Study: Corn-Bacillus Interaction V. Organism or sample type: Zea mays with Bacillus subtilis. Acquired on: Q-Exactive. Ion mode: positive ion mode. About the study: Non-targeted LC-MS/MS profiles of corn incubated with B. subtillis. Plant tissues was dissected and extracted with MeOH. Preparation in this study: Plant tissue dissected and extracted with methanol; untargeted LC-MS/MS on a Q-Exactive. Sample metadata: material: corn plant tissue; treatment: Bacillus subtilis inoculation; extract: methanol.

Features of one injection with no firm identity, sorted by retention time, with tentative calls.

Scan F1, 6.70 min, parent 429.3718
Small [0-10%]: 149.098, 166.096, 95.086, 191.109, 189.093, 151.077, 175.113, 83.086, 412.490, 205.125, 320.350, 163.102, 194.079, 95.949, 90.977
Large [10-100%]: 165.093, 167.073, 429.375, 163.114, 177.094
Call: Ion formula C29H49O2+; adduct and structure open. This scan alone may not settle the call. Much of the strong signal is not assigned to this ion.

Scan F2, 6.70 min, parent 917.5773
Large [10-100%]: 503.244, 639.281 [C36H39N4O7+], 579.260 [C34H35N4O5+], 565.244 [C33H33N4O5+], 607.255 [C35H35N4O6+], 885.552 [C55H73N4O6+ (CH4O lost)], 886.555, 504.248, 580.265 [C34H36N4O5+•], 552.273, 640.285, 521.255, 917.578 [C56H77N4O7+ precursor], 621.271 [C36H37N4O6+], 547.234 [C33H31N4O4+], 465.228, 566.248, 608.259, 606.247 [C37H36NO7+], 622.275, 551.266 [C33H35N4O4+], 548.237
Call: Best ion formula, uncertain: C56H77N4O7+.
Chance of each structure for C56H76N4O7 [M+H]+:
- C=Cc1c(C)c2cc3nc(c4c5nc(cc6[nH]c(cc1[nH]2)c(C)c6CC)C(C)=C5C(=O)OC4(OC)C(=O)OC)C(CCC(=O)OCC=C(C)CCCC(C)CCCC(C)CCCC(C)C)C3C (26%)
- C=Cc1c2[nH]c(c1C)C=C1N=C(C(=C(O)C(=O)OC)C3=NC(=CC4=NC(=C2)C(C)=C4CC)C(C)=C3C(=O)OC)C(CCC(=O)OCC=C(C)CCCC(C)CCCC(C)CCCC(C)C)C1C (4%)
- something else (70%)

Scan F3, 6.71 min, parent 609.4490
Small [0-10%]: 316.121, 282.282, 330.216, 269.132, 297.127, 256.099, 560.689, 493.847, 537.544
Large [10-100%]: 609.449 [C37H62NaO5+ precursor], 329.208 [C19H30NaO3+]
Call: Best ion formula, uncertain: C37H62NaO5+. This ion alone may not settle the call.

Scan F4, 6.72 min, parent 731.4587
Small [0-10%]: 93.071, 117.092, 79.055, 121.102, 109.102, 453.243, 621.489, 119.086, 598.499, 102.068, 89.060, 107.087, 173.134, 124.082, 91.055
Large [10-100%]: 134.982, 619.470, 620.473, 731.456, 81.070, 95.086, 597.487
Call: Low-mass fragments fit 121.102 C9H13+, 109.102 C8H13+, 95.086 C7H11+, 93.071 C7H9+, 81.070 C6H9+, 79.055 C6H7+.

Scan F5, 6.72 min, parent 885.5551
Small [0-10%]: 519.240 [C32H31N4O3+], 475.213, 549.247 [C33H33N4O4+], 885.553 [C55H73N4O6+ precursor], 580.275, 474.215, 473.206, 857.569, 520.243, 858.569, 97.102, 447.223, 531.246, 575.239
Large [10-100%]: 547.234 [C33H31N4O4+], 607.255 [C35H35N4O6+], 548.237, 608.259 [C35H36N4O6+•], 609.269 [C35H37N4O6+], 606.247 [C35H34N4O6+•], 579.262 [C34H35N4O5+], 591.260 [C35H35N4O5+]
Call: Likely formula C55H72N4O6 ([M+H]+, ion C55H73N4O6+).
Chance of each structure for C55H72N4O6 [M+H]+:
- C=CC1=C(C)C2=NC1=CC1=NC(=C(CC)C1=CO)C=c1[nH]c3c(c1C)C(=O)C(C(=O)OC)C=3C1=NC(=C2)C(C)C1CCC(=O)OCC=C(C)CCCC(C)CCCC(C)CCCC(C)C (30%)
- C=CC1=C(C)C2=NC1=CC1=NC(=CC3=NC4=C(C5=NC(=C2)C(C)C5CCC(=O)OCC=C(C)CCCC(C)CCCC(C)CCCC(C)C)C(O)(C(=O)OC)C(=O)C4=C3C)C(CC)=C1C (7%)
- C=CC1=C2C=C3N=C(C=c4[nH]c5c(c4C)C(=O)C(C(=O)OC)C=5C4=NC(=CC(=N2)C1=CO)C(C)C4CCC(=O)OCC=C(C)CCCC(C)CCCC(C)CCCC(C)C)C(CC)=C3C (4%)
- something else (59%)

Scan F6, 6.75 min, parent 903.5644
Large [10-100%]: 625.263 [C35H37N4O7+], 538.256, 565.243 [C33H33N4O5+], 503.245, 537.249 [C32H33N4O4+], 903.567 [C55H75N4O7+ precursor], 607.254 [C35H35N4O6+], 626.267, 624.254 [C35H36N4O7+•], 539.260, 521.256, 504.248, 606.241, 885.554 [C55H73N4O6+ (H2O lost)], 566.248, 547.233 [C33H31N4O4+], 886.559 [C55H74N4O6+•], 608.257, 465.229, 581.276 [C34H37N4O5+], 623.253 [C35H35N4O7+], 493.266
Call: Best ion formula, uncertain: C55H75N4O7+.
Chance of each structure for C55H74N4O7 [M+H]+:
- C=Cc1c(C)c2cc3nc(c4c5nc(cc6[nH]c(cc1[nH]2)c(C)c6CC)C(C)=C5C(=O)OC4(O)C(=O)OC)C(CCC(=O)OCC=C(C)CCCC(C)CCCC(C)CCCC(C)C)C3C (26%)
- CCC1=C(C)C2=NC1=CC1=C(C)C3=C(O)C(O)(C(=O)OC)C(=C4NC(=CC5=NC(=C2)C(C(C)=O)=C5C)C(C)C4CCC(=O)OCC=C(C)CCCC(C)CCCC(C)CCCC(C)C)C3=N1 (13%)
- something else (61%)

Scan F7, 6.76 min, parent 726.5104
Small [0-10%]: 105.071 [C8H9+], 599.506 [C39H67O4+ (CH6NO4P lost)], 169.029, 133.102, 91.055 [C7H7+], 83.087 [C6H11+], 149.134, 161.135, 123.118 [C9H15+]
Large [10-100%]: 597.488, 598.490, 95.086 [C7H11+], 81.070 [C6H9+], 93.070 [C7H9+], 262.257, 121.101 [C9H13+], 109.102, 79.054 [C6H7+], 263.257, 135.117 [C10H15+], 107.086 [C8H11+], 119.087
Call: Tentatively CCC=CCC=CCC=CCCCCCCCC(=O)OC(COC(=O)CCCCCCCC=CCC=CCCCCC)COP(=O)(O)OC or a related isomer (C40H69O8P, [M+NH4]+).
Chance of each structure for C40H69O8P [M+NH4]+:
- CCC=CCC=CCC=CCCCCCCCC(=O)OC(COC(=O)CCCCCCCC=CCC=CCCCCC)COP(=O)(O)OC (64%)
- CCC=CCC=CCC=CCCCCCCCCCC(=O)OC(COC(=O)CCCCCCCC=CCC=CCCC)COP(=O)(O)OC (4%)
- something else (32%)

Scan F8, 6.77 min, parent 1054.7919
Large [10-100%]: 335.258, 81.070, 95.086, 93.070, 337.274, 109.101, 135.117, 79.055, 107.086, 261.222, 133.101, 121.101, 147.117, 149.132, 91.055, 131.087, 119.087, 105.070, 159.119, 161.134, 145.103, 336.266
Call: Low-mass fragments fit 149.132 C11H17+, 147.117 C11H15+, 135.117 C10H15+, 133.101 C10H13+, 121.101 C9H13+, 109.101 C8H13+, 107.086 C8H11+, 105.070 C8H9+, 95.086 C7H11+, 93.070 C7H9+, 91.055 C7H7+, 81.070 C6H9+, 79.055 C6H7+. Commonly read as 91.055 (benzyl or tropylium), though other structures fit.
